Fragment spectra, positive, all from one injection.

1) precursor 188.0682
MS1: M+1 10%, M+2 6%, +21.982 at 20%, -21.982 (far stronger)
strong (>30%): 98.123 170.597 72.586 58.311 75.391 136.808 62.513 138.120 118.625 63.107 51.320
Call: Ion formula C9H11NNaO2+; adduct and structure open. This ion alone may not settle the call. Much of the strong signal is not assigned to this ion. Elutes at 4.5 min. Energy setting: 35.

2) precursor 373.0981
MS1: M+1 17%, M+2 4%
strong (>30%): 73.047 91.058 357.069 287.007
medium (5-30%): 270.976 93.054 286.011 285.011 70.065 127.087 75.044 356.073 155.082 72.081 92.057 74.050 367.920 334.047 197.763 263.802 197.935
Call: Likely siloxane background ion. Elutes at 4.5 min. Energy setting: 35.

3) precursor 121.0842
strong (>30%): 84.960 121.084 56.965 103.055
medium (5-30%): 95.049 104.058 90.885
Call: Ion formula C8H10N+; adduct and structure open. The selected precursor is its M+1 isotope peak. The spectrum may be mixed. Elutes at 4.5 min. Energy setting: 35.

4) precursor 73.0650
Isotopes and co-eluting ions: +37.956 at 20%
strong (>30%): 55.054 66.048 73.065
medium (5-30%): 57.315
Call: Ion formula C4H9O+; adduct and structure open. This scan alone may not settle the call. Elutes at 4.5 min. Energy setting: 35.
Assigned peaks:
  73.065 = precursor
  55.054 = C4H7+
Possible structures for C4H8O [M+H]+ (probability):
  2-methylpropanal, CC(C)C=O 13%
  Butanone, CCC(C)=O 7%
  none of these 80%

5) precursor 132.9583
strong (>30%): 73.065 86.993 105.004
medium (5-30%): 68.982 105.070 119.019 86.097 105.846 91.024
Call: No confident formula. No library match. The spectrum may be mixed. Elutes at 4.5 min. Energy setting: 35.

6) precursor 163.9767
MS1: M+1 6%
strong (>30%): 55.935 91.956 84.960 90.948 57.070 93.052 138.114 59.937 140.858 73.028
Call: Likely inorganic or metal-containing ion. Elutes at 4.5 min. Energy setting: 35.

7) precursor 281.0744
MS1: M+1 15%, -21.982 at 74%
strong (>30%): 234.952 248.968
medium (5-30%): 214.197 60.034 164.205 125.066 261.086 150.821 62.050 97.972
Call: Ion formula C10H14N2NaO6+; adduct and structure open. This ion alone may not settle the call. Much of the strong signal is not assigned to this ion. Elutes at 4.5 min. Energy setting: 35.

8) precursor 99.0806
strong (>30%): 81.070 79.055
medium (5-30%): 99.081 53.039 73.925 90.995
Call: C6H11O+; most likely C6H10O as [M+H]+. No structure assigned. The spectrum may be mixed. Elutes at 4.5 min. Energy setting: 35.
Assigned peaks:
  99.081 = precursor
  81.070 = C6H9+
  53.039 = C4H5+
Possible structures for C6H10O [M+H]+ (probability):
  Cyclohexanone, O=C1CCCCC1 26%
  bicyclo[3.1.0]hexan-6-ol, OC1C2CCCC12 6%
  1-methyl-2-oxabicyclo[2.2.0]hexane, CC12CCC1CO2 4%
  2-methylcyclopentanone, CC1CCCC1=O 3%
  none of these 61%

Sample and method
Organism: Vibrio cholerae
Instrument: Thermo Fusion Orbitrap
Study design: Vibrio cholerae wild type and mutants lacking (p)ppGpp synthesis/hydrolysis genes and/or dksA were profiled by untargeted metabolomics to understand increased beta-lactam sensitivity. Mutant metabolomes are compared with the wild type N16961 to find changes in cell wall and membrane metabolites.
Material: bacterial cells
Method: rp pos
Strain: N16961 background
Sample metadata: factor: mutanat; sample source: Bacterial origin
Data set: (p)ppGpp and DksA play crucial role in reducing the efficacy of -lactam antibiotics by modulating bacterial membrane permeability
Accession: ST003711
